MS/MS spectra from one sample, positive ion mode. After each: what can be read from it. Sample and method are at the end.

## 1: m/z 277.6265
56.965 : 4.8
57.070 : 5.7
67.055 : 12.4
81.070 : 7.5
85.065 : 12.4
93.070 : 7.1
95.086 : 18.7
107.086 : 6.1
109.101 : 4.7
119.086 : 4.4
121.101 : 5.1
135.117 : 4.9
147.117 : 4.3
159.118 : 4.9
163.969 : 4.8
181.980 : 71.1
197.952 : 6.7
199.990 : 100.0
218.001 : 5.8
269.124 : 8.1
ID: Low-mass fragments fit 67.055 C5H7+, 57.070 C4H9+. Retention 225 s.

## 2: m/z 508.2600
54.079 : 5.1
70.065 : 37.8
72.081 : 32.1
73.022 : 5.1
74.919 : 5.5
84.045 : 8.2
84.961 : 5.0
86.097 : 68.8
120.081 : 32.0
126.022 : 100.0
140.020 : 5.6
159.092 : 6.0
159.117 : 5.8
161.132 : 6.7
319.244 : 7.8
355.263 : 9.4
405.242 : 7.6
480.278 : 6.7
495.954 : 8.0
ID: Low-mass fragments fit 161.132 C12H17+, 159.117 C12H15+, 159.092 C10H11N2+, 120.081 C8H10N+, 86.097 C5H12N+, 84.045 C4H6NO+, 72.081 C4H10N+, 70.065 C4H8N+. Commonly read as 120.081 (phenylalanine immonium), 86.097 (leucine or isoleucine immonium), 70.065 (proline immonium), though other structures fit. Retention 232 s.

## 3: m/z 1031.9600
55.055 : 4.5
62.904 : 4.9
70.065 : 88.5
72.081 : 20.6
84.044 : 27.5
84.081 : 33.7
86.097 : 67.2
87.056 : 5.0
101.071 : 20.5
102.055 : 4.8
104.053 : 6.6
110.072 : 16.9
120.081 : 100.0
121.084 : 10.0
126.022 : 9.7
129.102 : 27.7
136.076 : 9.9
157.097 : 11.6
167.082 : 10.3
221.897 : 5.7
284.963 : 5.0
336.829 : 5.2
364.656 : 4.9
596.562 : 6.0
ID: Low-mass fragments fit 167.082 C8H11N2O2+, 157.097 C7H13N2O2+, 136.076 C8H10NO+, 120.081 C8H10N+, 110.072 C5H8N3+, 101.071 C4H9N2O+, 87.056 C3H7N2O+, 86.097 C5H12N+, 84.081 C5H10N+, 84.044 C4H6NO+, 72.081 C4H10N+, 70.065 C4H8N+. Commonly read as 120.081 (phenylalanine immonium), 110.072 (histidine immonium), 86.097 (leucine or isoleucine immonium), though other structures fit. Retention 244 s.

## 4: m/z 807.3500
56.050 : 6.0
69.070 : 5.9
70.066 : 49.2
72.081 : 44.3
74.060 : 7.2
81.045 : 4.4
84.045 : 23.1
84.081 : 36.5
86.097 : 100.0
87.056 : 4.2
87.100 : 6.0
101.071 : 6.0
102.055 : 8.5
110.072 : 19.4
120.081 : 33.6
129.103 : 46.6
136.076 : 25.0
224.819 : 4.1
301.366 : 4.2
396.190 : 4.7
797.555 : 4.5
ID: Low-mass fragments fit 136.076 C8H10NO+, 120.081 C8H10N+, 110.072 C5H8N3+, 102.055 C4H8NO2+, 101.071 C4H9N2O+, 86.097 C5H12N+, 84.081 C5H10N+, 84.045 C4H6NO+, 74.060 C3H8NO+, 72.081 C4H10N+, 70.066 C4H8N+, 69.070 C5H9+, 56.050 C3H6N+. Commonly read as 136.076 (tyrosine immonium), 120.081 (phenylalanine immonium), 110.072 (histidine immonium), though other structures fit. Retention 259 s.

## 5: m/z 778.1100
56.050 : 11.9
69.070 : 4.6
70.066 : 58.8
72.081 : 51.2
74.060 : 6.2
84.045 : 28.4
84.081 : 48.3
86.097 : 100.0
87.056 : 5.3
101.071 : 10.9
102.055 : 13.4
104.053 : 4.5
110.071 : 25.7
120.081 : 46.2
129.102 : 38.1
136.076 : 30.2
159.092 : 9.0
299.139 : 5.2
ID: Low-mass fragments fit 159.092 C10H11N2+, 136.076 C8H10NO+, 120.081 C8H10N+, 110.071 C5H8N3+, 102.055 C4H8NO2+, 101.071 C4H9N2O+, 87.056 C3H7N2O+, 86.097 C5H12N+, 84.081 C5H10N+, 84.045 C4H6NO+, 74.060 C3H8NO+, 72.081 C4H10N+, 70.066 C4H8N+, 56.050 C3H6N+. Commonly read as 136.076 (tyrosine immonium), 120.081 (phenylalanine immonium), 110.071 (histidine immonium), though other structures fit. Retention 268 s.

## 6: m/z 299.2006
55.055 : 6.4 C4H7+
67.055 : 5.2 C5H7+
81.070 : 5.4 C6H9+
93.070 : 5.8 C7H9+
95.085 : 7.4 C7H11+
105.070 : 16.4 C8H9+ loss of C12H18O2
117.070 : 7.0 C9H9+ loss of C11H18O2
119.086 : 5.5 C9H11+ loss of C11H16O2
131.086 : 14.1 C10H11+ loss of C10H16O2
143.086 : 7.8 C11H11+ loss of C9H16O2
145.101 : 7.4 C11H13+ loss of C9H14O2
157.102 : 5.2 C12H13+ loss of C8H14O2
159.080 : 7.1 C11H11O+ loss of C9H16O
169.101 : 6.5 C13H13+ loss of C7H14O2
171.117 : 15.8 C13H15+ loss of C7H12O2
173.134 : 5.8
183.117 : 20.5 C14H15+ loss of C6H12O2
185.133 : 6.1 C14H17+ loss of C6H10O2
197.096 : 6.2 C14H13O+ loss of C6H14O
197.133 : 6.8 C15H17+ loss of C5H10O2
211.113 : 5.9 C15H15O+ loss of C5H12O
215.143 : 24.7 C15H19O+ loss of C5H8O
225.128 : 5.1 C16H17O+ loss of C4H10O
263.180 : 5.7 C20H23+ loss of 2 H2O
271.144 : 6.2
271.207 : 5.2
281.191 : 22.0 C20H25O+ loss of H2O
299.201 : 100.0 C20H27O2+ (precursor)
ID: [M+H-H2O]+ of C20H28O3; best candidate, uncertain: 15-deoxy-PGJ2, CCCCCC=CC=C1C(=O)C=CC1CC=CCCCC(=O)O. Retention 270 s.
Possible structures (probability): 15-deoxy-PGJ2, CCCCCC=CC=C1C(=O)C=CC1CC=CCCCC(=O)O as [M+H-H2O]+: 0.54; Prostaglandin J2, CCCCCC(O)C=CC1C(=O)C=CC1CC=CCCCC(=O)O as [M+H-2H2O]+: 0.17; CCCCCC=CC=C1C(=O)CC(O)C1CC=CCCCC(=O)O as [M+H-2H2O]+: 0.07; 15-deoxy-Delta(12,14)-prostaglandin A2, CCCCCC=CC=C1C=CC(=O)C1CC=CCCCC(=O)O as [M+H-H2O]+: 0.05; none of these: 0.17

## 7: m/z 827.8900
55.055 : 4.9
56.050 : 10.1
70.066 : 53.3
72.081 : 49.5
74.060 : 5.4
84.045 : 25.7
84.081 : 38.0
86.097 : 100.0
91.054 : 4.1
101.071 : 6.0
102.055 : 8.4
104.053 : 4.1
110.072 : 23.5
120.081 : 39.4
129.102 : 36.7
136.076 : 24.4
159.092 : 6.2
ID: Low-mass fragments fit 159.092 C10H11N2+, 136.076 C8H10NO+, 120.081 C8H10N+, 110.072 C5H8N3+, 102.055 C4H8NO2+, 101.071 C4H9N2O+, 86.097 C5H12N+, 84.081 C5H10N+, 84.045 C4H6NO+, 74.060 C3H8NO+, 72.081 C4H10N+, 70.066 C4H8N+, 56.050 C3H6N+. Commonly read as 136.076 (tyrosine immonium), 120.081 (phenylalanine immonium), 110.072 (histidine immonium), though other structures fit. Retention 293 s.

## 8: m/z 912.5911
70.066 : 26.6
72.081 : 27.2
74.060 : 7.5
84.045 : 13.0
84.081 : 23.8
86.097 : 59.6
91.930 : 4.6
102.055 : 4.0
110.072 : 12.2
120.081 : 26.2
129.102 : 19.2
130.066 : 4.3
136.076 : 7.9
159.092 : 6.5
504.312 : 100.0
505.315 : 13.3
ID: Low-mass fragments fit 159.092 C10H11N2+, 136.076 C8H10NO+, 120.081 C8H10N+, 110.072 C5H8N3+, 86.097 C5H12N+, 84.081 C5H10N+, 84.045 C4H6NO+, 74.060 C3H8NO+, 72.081 C4H10N+, 70.066 C4H8N+. Commonly read as 120.081 (phenylalanine immonium), 86.097 (leucine or isoleucine immonium), 84.081 (lysine or pipecolate immonium), though other structures fit. Retention 305 s.

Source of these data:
Organism or sample type: Mus musculus
Instrument: Q Exactive
Sample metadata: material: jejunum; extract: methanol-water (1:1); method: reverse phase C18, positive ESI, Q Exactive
Project: ABX 3D Mouse Plates 1-16
